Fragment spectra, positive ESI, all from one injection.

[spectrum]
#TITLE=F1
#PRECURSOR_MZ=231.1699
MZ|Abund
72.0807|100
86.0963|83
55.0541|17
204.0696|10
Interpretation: Tentatively ValylIsoleucine, CCC(C)C(NC(=O)C(N)C(C)C)C(=O)O or a related isomer (C11H22N2O3, [M+H]+). Likely class: Carboxylic acids and derivatives. RT 518 s. Collision energy 50.
Peak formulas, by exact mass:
- 55.0541 C4H7+
- 72.0807 C4H10N+
- 86.0963 C5H12N+

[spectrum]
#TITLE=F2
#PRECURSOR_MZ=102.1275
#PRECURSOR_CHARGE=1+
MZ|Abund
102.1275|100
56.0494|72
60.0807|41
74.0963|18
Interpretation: The ion is C6H16N+. RT 518 s. Collision energy 50.

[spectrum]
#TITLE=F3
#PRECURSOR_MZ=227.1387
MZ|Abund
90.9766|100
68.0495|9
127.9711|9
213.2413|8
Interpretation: The ion is C11H19N2O3+. A better scan would help confirm this. Some main peaks are unassigned, so the spectrum may be mixed. The spectrum may be mixed. RT 518 s. Collision energy 50.

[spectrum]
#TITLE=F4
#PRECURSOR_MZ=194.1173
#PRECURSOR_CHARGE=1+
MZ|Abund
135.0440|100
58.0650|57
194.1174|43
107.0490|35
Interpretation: Tentatively (4-carboxyphenyl)methyl-trimethylazanium, C[N+](C)(C)Cc1ccc(C(=O)O)cc1 or a related isomer (C11H16NO2, [M]+). RT 518 s. Collision energy 50.
Candidates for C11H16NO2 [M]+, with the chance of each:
- (4-carboxyphenyl)methyl-trimethylazanium, C[N+](C)(C)Cc1ccc(C(=O)O)cc1 (0.35)
- (3-carboxyphenyl)methyl-trimethylazanium, C[N+](C)(C)Cc1cccc(C(=O)O)c1 (0.06)
- something else (0.59)
Peak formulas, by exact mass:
- 58.0650 C3H8N+
- 107.0490 C7H7O+ (loss of C4H9NO)
- 135.0440 C8H7O2+ (loss of C3H9N)
- 194.1174 precursor

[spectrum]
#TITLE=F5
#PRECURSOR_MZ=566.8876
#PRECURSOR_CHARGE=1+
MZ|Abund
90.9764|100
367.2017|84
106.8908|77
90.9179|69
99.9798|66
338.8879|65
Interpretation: Reads as inorganic or metal-containing ion. RT 518 s. Collision energy 50.

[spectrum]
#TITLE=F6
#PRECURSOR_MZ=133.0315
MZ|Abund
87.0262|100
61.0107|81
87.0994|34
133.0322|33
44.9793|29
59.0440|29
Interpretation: Ion formula probably C5H9O2S+. RT 518 s. Collision energy 50.
Peak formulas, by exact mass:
- 44.9793 CHS+ (loss of C4H8O2)
- 61.0107 C2H5S+ (loss of C3H4O2)
- 87.0262 C4H7S+ (loss of CH2O2)
- 133.0322 precursor

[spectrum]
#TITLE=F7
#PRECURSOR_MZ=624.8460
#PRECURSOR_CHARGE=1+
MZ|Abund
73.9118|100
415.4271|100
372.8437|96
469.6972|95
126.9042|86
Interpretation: Reads as inorganic or metal-containing ion. RT 518 s. Collision energy 50.

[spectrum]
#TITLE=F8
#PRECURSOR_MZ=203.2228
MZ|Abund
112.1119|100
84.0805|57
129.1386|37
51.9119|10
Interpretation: [M+H]+ of C10H26N4, probably Spermine, NCCCNCCCCNCCCN. Some main peaks are unassigned, so the spectrum may be mixed. RT 519 s. Collision energy 50.

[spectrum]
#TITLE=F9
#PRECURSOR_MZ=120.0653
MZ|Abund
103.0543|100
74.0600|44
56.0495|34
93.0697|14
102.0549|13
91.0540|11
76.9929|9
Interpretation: The ion is C4H10NO3+. RT 519 s. Collision energy 50.

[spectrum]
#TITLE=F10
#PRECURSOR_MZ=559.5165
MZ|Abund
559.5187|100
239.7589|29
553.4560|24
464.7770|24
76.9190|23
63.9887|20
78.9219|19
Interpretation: Reads as inorganic or metal-containing ion. RT 519 s. Collision energy 50.

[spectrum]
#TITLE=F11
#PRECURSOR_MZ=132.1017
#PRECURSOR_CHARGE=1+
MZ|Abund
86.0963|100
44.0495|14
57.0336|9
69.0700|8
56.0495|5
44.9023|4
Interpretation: [M+H]+ of C6H13NO2; probably Leucine, CC(C)CC(N)C(=O)O or a near isomer. Likely class: Carboxylic acids and derivatives. RT 520 s. Collision energy 50.
Candidates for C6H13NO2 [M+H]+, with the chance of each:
- Leucine, CC(C)CC(N)C(=O)O (0.83)
- something else (0.17)
Peak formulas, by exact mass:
- 44.0495 C2H6N+ (loss of C4H8O2)
- 56.0495 C3H6N+ (loss of C3H8O2)
- 57.0336 C3H5O+ (loss of C3H9NO)
- 69.0700 C5H9+ (loss of CH5NO2)
- 86.0963 C5H12N+ (loss of CH2O2)

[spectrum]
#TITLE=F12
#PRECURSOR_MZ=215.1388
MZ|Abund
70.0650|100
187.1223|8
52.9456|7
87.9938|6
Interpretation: Ion formula probably C10H19N2O3+. Likely class: Carboxylic acids and derivatives. RT 520 s. Collision energy 50.
Peak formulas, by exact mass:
- 70.0650 C4H8N+

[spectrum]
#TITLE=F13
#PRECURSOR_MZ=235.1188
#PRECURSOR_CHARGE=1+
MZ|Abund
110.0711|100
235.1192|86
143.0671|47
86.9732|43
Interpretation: [M+H]+ of C11H14N4O2, probably Cyclo(his-pro), O=C1C(Cc2cnc[nH]2)N=C(O)C2CCCN12. Likely class: Carboxylic acids and derivatives. A better scan would help confirm this. RT 520 s. Collision energy 50.
Candidates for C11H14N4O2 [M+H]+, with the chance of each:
- Cyclo(his-pro), O=C1C(Cc2cnc[nH]2)N=C(O)C2CCCN12 (0.90)
- something else (0.10)
Peak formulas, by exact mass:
- 110.0711 C5H8N3+ histidine immonium
- 235.1192 precursor

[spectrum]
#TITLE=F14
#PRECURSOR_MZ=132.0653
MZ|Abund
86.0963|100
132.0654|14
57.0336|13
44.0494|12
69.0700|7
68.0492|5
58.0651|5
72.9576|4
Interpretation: The ion is C5H10NO3+. Some main peaks are unassigned, so the spectrum may be mixed. The spectrum may be mixed. RT 521 s. Collision energy 50.

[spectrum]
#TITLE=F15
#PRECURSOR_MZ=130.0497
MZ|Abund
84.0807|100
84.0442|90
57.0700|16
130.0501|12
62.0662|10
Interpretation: Likely formula C5H7NO3 ([M+H]+, ion C5H8NO3+). The spectrum may be mixed. RT 521 s. Collision energy 50.

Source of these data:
Instrument: Thermo Orbitrap Exploris 240
This injection: run type: blank; material: Bacterial cells
Dataset: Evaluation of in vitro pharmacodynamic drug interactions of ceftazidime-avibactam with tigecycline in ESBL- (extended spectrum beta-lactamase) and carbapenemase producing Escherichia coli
